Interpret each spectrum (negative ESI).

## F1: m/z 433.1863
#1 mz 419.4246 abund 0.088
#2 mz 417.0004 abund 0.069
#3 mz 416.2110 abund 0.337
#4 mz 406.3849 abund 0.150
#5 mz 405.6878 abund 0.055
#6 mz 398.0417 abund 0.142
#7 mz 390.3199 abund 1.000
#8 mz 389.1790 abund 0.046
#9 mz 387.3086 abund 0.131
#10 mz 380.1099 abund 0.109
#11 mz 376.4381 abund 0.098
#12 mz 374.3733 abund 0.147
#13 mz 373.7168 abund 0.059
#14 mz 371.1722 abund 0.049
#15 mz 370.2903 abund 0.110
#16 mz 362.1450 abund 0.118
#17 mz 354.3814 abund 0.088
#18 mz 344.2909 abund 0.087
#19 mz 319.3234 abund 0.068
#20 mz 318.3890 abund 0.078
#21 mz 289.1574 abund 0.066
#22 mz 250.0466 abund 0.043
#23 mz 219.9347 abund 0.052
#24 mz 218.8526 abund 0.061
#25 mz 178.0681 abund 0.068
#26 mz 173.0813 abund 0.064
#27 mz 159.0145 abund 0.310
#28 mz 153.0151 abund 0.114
Tentative composition C23H29O8-. This ion alone may not settle the call. Some main peaks are unassigned, so the spectrum may be mixed. It comes off at 75.1 min. CE 35.

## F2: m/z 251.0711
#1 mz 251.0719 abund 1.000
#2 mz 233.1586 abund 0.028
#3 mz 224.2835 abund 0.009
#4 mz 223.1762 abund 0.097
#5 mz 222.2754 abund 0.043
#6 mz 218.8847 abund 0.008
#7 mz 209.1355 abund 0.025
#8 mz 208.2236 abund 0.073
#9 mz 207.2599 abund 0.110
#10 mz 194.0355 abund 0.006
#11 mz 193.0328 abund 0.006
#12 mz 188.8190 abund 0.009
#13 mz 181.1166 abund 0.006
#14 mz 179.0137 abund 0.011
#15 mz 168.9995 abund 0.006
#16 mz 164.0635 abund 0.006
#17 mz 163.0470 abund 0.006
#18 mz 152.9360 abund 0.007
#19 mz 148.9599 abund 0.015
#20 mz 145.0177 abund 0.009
Tentative composition C16H11O3-. A better scan would help confirm this. It comes off at 75.2 min. CE 35.

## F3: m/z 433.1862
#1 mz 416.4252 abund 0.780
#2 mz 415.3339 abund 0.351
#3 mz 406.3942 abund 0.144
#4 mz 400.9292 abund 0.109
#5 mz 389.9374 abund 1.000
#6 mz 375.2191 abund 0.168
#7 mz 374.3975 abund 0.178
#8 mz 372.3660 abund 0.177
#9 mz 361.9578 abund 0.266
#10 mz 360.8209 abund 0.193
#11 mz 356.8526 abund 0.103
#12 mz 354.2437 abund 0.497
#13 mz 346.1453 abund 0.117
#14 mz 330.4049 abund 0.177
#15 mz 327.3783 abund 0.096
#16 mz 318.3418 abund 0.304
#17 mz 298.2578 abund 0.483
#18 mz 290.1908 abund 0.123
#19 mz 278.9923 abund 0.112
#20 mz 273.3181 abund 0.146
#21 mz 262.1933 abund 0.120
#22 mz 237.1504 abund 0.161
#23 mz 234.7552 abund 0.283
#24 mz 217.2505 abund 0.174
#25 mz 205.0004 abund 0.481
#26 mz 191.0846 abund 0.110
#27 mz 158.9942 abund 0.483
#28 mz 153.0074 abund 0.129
Tentative composition C23H29O8-. Some main peaks are unassigned, so the spectrum may be mixed. It comes off at 75.2 min. CE 35.

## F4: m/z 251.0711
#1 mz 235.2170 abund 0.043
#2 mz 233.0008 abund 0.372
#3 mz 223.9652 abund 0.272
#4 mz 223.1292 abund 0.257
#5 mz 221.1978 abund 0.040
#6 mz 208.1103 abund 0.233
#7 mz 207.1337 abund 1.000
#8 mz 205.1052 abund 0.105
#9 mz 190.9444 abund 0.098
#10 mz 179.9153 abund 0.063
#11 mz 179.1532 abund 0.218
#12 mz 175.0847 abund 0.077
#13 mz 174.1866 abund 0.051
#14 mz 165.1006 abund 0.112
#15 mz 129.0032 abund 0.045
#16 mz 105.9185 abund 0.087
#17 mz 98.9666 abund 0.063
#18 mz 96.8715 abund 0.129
Tentative composition C16H11O3-. A better scan would help confirm this. It comes off at 75.3 min. CE 35.

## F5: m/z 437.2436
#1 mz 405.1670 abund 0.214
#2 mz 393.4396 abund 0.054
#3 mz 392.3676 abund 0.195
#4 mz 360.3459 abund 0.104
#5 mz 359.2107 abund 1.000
Tentative formulas, best first: C26H33N2O4- 0.16. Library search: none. It comes off at 75.4 min. CE 35.

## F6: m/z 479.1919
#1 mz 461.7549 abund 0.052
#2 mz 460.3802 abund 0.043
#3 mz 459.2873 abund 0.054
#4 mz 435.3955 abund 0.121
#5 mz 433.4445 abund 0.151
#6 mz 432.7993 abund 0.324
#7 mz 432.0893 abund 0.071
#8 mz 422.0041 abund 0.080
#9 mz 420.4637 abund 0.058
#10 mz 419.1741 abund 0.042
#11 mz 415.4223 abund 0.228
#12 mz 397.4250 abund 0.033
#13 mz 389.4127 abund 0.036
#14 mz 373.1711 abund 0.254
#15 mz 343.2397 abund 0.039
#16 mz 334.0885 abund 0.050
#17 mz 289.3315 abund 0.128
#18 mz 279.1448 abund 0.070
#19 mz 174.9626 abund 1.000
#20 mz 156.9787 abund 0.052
Tentative composition C24H31O10-. Some main peaks are unassigned, so the spectrum may be mixed. It comes off at 75.9 min. CE 35.

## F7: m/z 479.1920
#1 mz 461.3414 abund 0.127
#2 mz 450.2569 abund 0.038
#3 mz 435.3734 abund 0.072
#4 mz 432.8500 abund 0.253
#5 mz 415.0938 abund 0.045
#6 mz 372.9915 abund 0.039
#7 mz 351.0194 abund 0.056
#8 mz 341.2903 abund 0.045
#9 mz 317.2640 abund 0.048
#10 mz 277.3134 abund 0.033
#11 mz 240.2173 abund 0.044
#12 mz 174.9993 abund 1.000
Tentative composition C24H31O10-. Some main peaks are unassigned, so the spectrum may be mixed. It comes off at 75.9 min. CE 35.

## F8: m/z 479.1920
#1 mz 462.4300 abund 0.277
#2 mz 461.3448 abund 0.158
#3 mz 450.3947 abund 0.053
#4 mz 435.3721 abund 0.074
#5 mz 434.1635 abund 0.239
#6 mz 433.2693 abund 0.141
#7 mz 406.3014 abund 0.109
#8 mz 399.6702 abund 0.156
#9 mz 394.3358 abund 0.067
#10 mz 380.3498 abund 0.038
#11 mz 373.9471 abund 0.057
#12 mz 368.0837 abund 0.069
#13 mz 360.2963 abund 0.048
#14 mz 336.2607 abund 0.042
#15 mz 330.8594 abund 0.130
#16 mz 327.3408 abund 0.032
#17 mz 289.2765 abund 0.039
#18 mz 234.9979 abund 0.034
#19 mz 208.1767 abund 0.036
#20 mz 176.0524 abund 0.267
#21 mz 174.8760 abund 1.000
Tentative composition C24H31O10-. Some main peaks are unassigned, so the spectrum may be mixed. It comes off at 76.0 min. CE 35.

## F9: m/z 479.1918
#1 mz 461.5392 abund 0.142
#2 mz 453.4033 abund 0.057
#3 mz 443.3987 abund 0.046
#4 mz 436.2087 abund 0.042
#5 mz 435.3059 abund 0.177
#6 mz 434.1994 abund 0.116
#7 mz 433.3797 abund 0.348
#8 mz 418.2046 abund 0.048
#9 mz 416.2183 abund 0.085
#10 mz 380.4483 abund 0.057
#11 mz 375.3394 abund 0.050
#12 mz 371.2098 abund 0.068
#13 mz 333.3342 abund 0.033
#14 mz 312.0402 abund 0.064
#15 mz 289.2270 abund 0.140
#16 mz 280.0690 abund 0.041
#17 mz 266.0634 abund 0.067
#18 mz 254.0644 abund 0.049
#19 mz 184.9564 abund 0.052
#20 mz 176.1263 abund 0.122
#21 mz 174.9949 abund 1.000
Tentative composition C24H31O10-. A better scan would help confirm this. Some main peaks are unassigned, so the spectrum may be mixed. It comes off at 76.0 min. CE 35.

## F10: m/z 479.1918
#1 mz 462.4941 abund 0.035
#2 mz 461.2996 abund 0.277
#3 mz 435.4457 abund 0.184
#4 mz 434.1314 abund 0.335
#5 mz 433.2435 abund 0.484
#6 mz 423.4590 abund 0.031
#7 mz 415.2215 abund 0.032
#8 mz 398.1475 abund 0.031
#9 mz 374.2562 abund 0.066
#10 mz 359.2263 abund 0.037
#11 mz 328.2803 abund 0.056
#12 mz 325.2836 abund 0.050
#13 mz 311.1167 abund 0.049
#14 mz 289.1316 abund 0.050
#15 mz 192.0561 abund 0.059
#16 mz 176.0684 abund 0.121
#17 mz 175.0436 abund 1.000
Tentative composition C24H31O10-. Some main peaks are unassigned, so the spectrum may be mixed. It comes off at 76.1 min. CE 35.

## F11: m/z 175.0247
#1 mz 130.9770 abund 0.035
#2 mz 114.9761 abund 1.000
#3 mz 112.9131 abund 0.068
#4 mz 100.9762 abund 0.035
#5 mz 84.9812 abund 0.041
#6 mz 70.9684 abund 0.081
Tentative composition C6H7O6-. Some main peaks are unassigned, so the spectrum may be mixed. It comes off at 76.1 min. CE 35.

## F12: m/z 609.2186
#1 mz 591.3901 abund 0.209
#2 mz 563.3321 abund 0.072
#3 mz 549.4725 abund 0.069
#4 mz 529.7904 abund 0.075
#5 mz 488.9684 abund 0.149
#6 mz 486.1883 abund 0.067
#7 mz 485.3130 abund 0.065
#8 mz 455.3383 abund 0.059
#9 mz 432.9476 abund 0.303
#10 mz 397.2551 abund 0.262
#11 mz 369.1273 abund 0.085
#12 mz 367.1395 abund 1.000 = C18H23O8-
#13 mz 255.1577 abund 0.034
Tentative composition C29H37O14-. Confidence 0.51. It comes off at 76.1 min. CE 35.

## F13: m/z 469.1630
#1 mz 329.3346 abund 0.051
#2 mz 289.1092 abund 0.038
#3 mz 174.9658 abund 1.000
Tentative formulas, best first: C23H30ClO8- 0.11. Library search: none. It comes off at 76.5 min. CE 35.

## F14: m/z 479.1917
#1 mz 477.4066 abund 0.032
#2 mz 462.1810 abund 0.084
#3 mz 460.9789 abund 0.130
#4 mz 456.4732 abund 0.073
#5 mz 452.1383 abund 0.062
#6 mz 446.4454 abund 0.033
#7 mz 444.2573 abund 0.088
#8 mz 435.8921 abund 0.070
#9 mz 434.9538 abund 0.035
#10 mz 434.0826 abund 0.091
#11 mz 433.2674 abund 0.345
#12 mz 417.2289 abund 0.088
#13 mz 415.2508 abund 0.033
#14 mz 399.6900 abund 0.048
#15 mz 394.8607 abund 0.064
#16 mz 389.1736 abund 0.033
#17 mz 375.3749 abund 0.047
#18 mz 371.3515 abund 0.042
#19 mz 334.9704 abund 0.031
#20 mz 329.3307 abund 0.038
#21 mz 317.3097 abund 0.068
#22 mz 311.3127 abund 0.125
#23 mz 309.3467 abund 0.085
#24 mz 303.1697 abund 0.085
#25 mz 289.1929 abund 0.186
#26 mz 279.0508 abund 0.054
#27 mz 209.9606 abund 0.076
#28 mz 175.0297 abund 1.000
Tentative composition C24H31O10-. Some main peaks are unassigned, so the spectrum may be mixed. It comes off at 76.5 min. CE 35.

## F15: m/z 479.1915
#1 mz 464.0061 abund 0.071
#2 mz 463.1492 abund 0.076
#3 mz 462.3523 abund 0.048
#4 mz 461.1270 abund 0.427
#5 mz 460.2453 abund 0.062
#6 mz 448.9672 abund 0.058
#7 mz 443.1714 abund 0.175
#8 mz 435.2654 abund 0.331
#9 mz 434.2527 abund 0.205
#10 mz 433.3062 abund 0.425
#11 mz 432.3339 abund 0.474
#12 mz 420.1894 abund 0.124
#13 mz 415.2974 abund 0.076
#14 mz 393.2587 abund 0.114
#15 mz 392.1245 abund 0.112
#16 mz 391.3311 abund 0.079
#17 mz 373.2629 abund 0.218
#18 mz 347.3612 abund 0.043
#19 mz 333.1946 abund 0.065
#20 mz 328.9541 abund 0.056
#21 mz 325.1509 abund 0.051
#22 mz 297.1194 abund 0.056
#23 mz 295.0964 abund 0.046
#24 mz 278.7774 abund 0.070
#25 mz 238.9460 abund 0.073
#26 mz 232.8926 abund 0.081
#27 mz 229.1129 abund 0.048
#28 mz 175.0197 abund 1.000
Tentative composition C24H31O10-. Some main peaks are unassigned, so the spectrum may be mixed. It comes off at 76.5 min. CE 35.

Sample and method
Listed for the study as a whole: Petroselinum crispum, blank sample
MS platform: LTQ-FT (Thermo Fisher Scientific)
Sample metadata: organism: Petroselinum crispum; treatment: cultivation shelf grown, 15N labeled; tissue: root; cultivar: Paramount
Data set: LC-MS analysis of parsley
